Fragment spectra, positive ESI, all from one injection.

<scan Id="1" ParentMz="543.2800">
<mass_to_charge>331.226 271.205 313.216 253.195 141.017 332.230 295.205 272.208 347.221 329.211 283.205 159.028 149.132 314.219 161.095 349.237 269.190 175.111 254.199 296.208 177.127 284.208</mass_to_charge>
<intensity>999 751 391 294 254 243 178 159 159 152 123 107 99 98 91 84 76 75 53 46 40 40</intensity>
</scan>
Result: [M+H]+ of C27H42O11; a weak lead is Cortolone-3-glucuronide, CC12CC(OC3OC(C(=O)O)C(O)C(O)C3O)CCC1CCC1C2C(=O)CC2(C)C1CCC2(O)C(O)CO or something close to it. Likely class: Steroids and steroid derivatives. Eluted at 3.9 min.
Chance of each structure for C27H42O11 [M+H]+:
- CC12CCC(OC3OC(C(=O)O)C(O)C(O)C3O)CC1CCC1C2C(=O)CC2(C)C1CCC2(O)C(O)CO: 23%
- Cortolone-3-glucuronide, CC12CC(OC3OC(C(=O)O)C(O)C(O)C3O)CCC1CCC1C2C(=O)CC2(C)C1CCC2(O)C(O)CO: 13%
- CC12CCC(O)CC1CCC1C2C(O)CC2(C)C1CCC2(O)C(=O)COC1OC(C(=O)O)C(O)C(O)C1O: 5%
- something else: 59%
Peak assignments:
- 349.237 = C21H33O4+
- 347.221 = C21H31O4+
- 331.226 = C21H31O3+
- 329.211 = C21H29O3+
- 313.216 = C21H29O2+
- 295.205 = C21H27O+
- 283.205 = C20H27O+
- 271.205 = C19H27O+
- 269.190 = C19H25O+
- 253.195 = C19H25+
- 177.127 = C12H17O+
- 175.111 = C12H15O+
- 161.095 = C11H13O+
- 159.028 = C6H7O5+
- 149.132 = C11H17+
- 141.017 = C6H5O4+

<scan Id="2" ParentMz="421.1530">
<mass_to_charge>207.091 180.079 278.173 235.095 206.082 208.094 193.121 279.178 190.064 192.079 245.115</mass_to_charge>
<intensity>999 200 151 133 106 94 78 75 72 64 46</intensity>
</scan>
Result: Likely Losartan Carboxaldehyde, CCCCc1nc(Cl)c(C=O)n1Cc1ccc(-c2ccccc2-c2nn[nH]n2)cc1 (C22H21ClN6O, [M+H]+). Likely class: Azoles. Eluted at 3.9 min.
Chance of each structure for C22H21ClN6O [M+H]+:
- Losartan Carboxaldehyde, CCCCc1nc(Cl)c(C=O)n1Cc1ccc(-c2ccccc2-c2nn[nH]n2)cc1: 79%
- something else: 21%
Peak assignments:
- 235.095 = C14H11N4+ (*Cc1ccc(-c2ccccc2-c2nn[nH]n2)cc1)
- 206.082 = C14H10N2+•
- 192.079 = C14H10N+
- 190.064 = C14H8N+
- 180.079 = C13H10N+

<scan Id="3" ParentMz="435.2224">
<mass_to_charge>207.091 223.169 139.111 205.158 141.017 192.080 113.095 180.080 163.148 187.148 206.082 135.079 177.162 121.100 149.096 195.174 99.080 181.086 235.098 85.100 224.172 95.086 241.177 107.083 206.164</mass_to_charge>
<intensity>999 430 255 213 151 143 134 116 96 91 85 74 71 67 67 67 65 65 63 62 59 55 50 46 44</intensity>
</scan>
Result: Ion formula probably C20H35O10+. This scan alone may not settle the call. Eluted at 4.0 min.

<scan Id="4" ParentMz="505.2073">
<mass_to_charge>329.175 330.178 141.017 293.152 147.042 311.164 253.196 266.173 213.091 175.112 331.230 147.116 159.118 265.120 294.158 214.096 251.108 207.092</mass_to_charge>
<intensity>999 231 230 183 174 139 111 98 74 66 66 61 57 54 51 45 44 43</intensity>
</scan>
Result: C26H33O10+; most likely C26H32O10 as [M+H]+. No structure assigned. Eluted at 3.9 min.
Peak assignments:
- 329.175 = C20H25O4+
- 311.164 = C20H23O3+
- 293.152 = C20H21O2+
- 265.120 = C18H17O2+
- 213.091 = C14H13O2+
- 175.112 = C12H15O+
- 147.116 = C11H15+
- 147.042 = C9H7O2+
- 141.017 = C6H5O4+

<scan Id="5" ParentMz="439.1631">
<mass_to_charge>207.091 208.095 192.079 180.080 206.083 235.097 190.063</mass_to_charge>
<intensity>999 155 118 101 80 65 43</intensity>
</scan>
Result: [M+H]+ of C22H23ClN6O2; a weak lead is CC(O)CCc1nc(Cl)c(CO)n1Cc1ccc(-c2ccccc2-c2nn[nH]n2)cc1 or something close to it. Eluted at 4.0 min.
Chance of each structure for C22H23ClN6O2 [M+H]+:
- CC(O)CCc1nc(Cl)c(CO)n1Cc1ccc(-c2ccccc2-c2nn[nH]n2)cc1: 41%
- CCCC(O)c1nc(Cl)c(CO)n1Cc1ccc(-c2ccccc2-c2nn[nH]n2)cc1: 6%
- something else: 53%
Peak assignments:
- 190.063 = C14H8N+
- 180.080 = C13H10N+

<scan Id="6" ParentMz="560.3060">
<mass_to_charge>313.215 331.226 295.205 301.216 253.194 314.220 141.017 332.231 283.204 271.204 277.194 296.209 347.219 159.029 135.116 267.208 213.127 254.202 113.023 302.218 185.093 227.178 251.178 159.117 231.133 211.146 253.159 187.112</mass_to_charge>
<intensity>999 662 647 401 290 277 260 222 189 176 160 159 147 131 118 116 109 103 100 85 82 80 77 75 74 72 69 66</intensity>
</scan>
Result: C27H46NO11+; most likely C27H42O11 as [M+NH4]+. No structure assigned. Likely class: Steroids and steroid derivatives. Eluted at 4.0 min.
Chance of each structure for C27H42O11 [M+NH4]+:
- CC12CCC(OC3OC(C(=O)O)C(O)C(O)C3O)CC1CCC1C2C(O)CC2(C)C1CCC2(O)C(=O)CO: 12%
- Cortolone-3-glucuronide, CC12CC(OC3OC(C(=O)O)C(O)C(O)C3O)CCC1CCC1C2C(=O)CC2(C)C1CCC2(O)C(O)CO: 9%
- something else: 79%
Peak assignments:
- 347.219 = C21H31O4+
- 331.226 = C21H31O3+
- 295.205 = C21H27O+
- 283.204 = C20H27O+
- 277.194 = C21H25+
- 271.204 = C19H27O+
- 267.208 = C20H27+
- 254.202 = C19H26+•
- 253.194 = C19H25+
- 253.159 = C18H21O+
- 251.178 = C19H23+
- 227.178 = C17H23+
- 213.127 = C15H17O+
- 211.146 = C16H19+
- 159.117 = C12H15+
- 159.029 = C6H7O5+
- 141.017 = C6H5O4+
- 135.116 = C10H15+
- 113.023 = C5H5O3+

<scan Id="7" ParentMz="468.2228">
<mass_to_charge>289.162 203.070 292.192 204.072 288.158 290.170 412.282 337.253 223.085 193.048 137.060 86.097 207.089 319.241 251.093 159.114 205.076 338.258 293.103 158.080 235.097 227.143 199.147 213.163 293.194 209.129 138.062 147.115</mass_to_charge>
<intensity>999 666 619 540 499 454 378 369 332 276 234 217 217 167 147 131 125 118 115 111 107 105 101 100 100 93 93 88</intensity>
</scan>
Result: C23H34NO9+; most likely C23H33NO9 as [M+H]+. No structure assigned. This scan alone may not settle the call. Eluted at 3.9 min.
Chance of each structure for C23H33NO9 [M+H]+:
- COc1cc(CCCCC(=O)N2CCCCC2)ccc1OC1OC(C(=O)O)C(O)C(O)C1O (in silico): 16%
- something else: 84%
Peak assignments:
- 289.162 = C14H25O6+
- 288.158 = C17H22NO3+
- 251.093 = C16H13NO2+•
- 235.097 = C16H13NO+•
- 227.143 = C16H19O+
- 213.163 = C16H21+
- 203.070 = C12H11O3+
- 199.147 = C15H19+
- 193.048 = C10H9O4+
- 158.080 = C7H12NO3+
- 147.115 = C11H15+
- 137.060 = C8H9O2+
- 86.097 = C5H12N+

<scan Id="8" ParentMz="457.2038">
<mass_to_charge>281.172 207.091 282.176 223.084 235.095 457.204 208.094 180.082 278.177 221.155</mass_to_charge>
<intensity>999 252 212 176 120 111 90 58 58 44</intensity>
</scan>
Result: Ion formula probably C20H34NaO10+. Eluted at 4.0 min.
Peak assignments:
- 457.204 = C20H34NaO10+ precursor
- 281.172 = C14H26NaO4+
- 235.095 = C13H15O4+

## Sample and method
Sample origin: Homo sapiens
Acquired on: maXis
Treatment: storage in freezer for 3 months
Material: urine
Study: Urine Storage Study 5.16.22
Accession: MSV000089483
